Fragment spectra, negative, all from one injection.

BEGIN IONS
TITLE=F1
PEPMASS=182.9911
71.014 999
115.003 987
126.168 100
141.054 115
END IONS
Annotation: [M-H+HCOONa]- of C4H4O4; best candidate, uncertain: Fumaric acid, O=C(O)C=CC(=O)O. This ion alone may not settle the call. Observed at 2.5 min. Energy setting: 35.
Peak formulas, by exact mass: 71.014: C3H3O2- | 115.003: C4H3O4-

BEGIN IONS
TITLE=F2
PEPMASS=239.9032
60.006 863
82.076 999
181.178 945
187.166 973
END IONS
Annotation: Reads as inorganic or metal-containing ion. This scan alone may not settle the call. Observed at 2.5 min. Energy setting: 35.

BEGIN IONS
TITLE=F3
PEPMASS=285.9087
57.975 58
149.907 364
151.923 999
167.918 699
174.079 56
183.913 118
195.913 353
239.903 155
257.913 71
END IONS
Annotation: Reads as inorganic or metal-containing ion. Observed at 2.5 min. Energy setting: 35.

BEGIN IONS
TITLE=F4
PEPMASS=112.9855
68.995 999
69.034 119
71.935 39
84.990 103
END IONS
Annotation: Likely Trifluoroacetic acid, O=C(O)C(F)(F)F (C2HF3O2, [M-H]-). Observed at 2.5 min. Energy setting: 35.
Peak formulas, by exact mass: 68.995: CF3- | 84.990: CF3O-
Structure candidates for C2HF3O2 [M-H]-, most likely first: 0.81 Trifluoroacetic acid, O=C(O)C(F)(F)F | 0.19 none of these

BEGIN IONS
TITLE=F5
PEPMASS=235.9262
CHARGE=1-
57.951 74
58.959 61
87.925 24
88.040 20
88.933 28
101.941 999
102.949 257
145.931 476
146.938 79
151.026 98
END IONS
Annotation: Reads as inorganic or metal-containing ion. Observed at 2.5 min. Energy setting: 35.

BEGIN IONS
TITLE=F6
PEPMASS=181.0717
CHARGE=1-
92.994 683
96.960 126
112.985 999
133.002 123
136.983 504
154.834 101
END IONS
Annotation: Ion formula probably C6H13O6-. Much of the strong signal is not assigned to this ion. Observed at 2.5 min. Energy setting: 35.

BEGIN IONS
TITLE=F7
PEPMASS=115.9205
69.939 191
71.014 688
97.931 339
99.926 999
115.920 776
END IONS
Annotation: Reads as inorganic or metal-containing ion. Observed at 2.5 min. Energy setting: 35.

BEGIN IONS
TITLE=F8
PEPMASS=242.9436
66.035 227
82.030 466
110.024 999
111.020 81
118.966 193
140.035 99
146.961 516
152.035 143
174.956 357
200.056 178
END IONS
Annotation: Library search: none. Formula: undetermined. The spectrum may be mixed. Observed at 2.5 min. Energy setting: 35.

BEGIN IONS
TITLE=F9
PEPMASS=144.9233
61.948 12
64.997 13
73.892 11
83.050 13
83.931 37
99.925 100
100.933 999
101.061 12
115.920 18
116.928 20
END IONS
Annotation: Reads as inorganic or metal-containing ion. Observed at 2.5 min. Energy setting: 35.

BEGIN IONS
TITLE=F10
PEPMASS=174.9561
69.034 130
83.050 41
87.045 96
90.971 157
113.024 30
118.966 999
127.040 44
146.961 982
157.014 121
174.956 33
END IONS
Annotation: Reads as calcium adduct ion (CaC3H3O6-). Observed at 2.5 min. Energy setting: 35.

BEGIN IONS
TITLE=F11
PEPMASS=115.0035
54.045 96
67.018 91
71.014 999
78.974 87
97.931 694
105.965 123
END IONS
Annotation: C4H3O4-; most likely C4H4O4 as [M-H]-. No structure assigned. This scan alone may not settle the call. Observed at 2.5 min. Energy setting: 35.
Peak formulas, by exact mass: 71.014: C3H3O2-
Structure candidates for C4H4O4 [M-H]-, most likely first: 0.43 Fumaric acid, O=C(O)C=CC(=O)O | 0.04 2-methyl-3-oxooxirane-2-carboxylic acid, CC1(C(=O)O)OC1=O | 0.04 3-hydroxy-4-oxobut-2-enoic acid, O=CC(O)=CC(=O)O | 0.49 none of these

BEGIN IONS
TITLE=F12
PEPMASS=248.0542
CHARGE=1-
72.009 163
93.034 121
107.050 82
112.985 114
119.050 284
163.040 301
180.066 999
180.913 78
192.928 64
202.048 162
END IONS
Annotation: Ion formula probably C10H11NNaO5-. This ion alone may not settle the call. Observed at 2.5 min. Energy setting: 35.
Peak formulas, by exact mass: 72.009: C2H2NO2- | 93.034: C6H5O- | 107.050: C7H7O- | 112.985: C2H2NaO4- | 119.050: C8H7O- | 163.040: C9H7O3- | 180.066: C9H10NO3- | 202.048: C9H9NNaO3-

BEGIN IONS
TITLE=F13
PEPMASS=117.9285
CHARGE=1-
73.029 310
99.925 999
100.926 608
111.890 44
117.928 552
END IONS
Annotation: Reads as inorganic or metal-containing ion. Observed at 2.5 min. Energy setting: 35.

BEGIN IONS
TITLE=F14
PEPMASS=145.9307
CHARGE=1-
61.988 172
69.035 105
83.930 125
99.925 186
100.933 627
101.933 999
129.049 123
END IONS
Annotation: Reads as inorganic or metal-containing ion. Observed at 2.5 min. Energy setting: 35.

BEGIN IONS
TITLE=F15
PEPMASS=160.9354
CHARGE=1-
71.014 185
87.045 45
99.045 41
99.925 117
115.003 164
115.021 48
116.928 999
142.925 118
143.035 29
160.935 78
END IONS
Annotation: Reads as iron adduct ion (FeCH3N3OS-). Observed at 2.5 min. Energy setting: 35.

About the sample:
Species: Homo sapiens
Acquired on: Thermo Fusion Tribrid Orbitrap
Study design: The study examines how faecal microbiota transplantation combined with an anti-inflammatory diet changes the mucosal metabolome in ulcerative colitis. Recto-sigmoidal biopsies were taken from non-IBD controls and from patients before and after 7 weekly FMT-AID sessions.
Sample: treatment: before FMT-AID; clinical group: ulcerative colitis; material: colon biopsy; sample source: Biopsy; factor: Pre-FMT
Dataset: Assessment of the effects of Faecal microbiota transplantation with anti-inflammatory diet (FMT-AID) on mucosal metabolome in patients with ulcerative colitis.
